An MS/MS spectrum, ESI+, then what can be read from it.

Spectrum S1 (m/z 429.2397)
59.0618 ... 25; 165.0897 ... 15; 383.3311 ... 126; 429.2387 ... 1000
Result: Ion formula probably C24H38KO4+. Another ion of the same compound would help confirm this. tR 4.2 min.

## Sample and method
Organism or sample type: Homo sapiens
Time: 3 months
Clinical group: no significant arthralgia, stayed on therapy
Treatment: aromatase inhibitor therapy
Method: positive mode
Material: serum
Project: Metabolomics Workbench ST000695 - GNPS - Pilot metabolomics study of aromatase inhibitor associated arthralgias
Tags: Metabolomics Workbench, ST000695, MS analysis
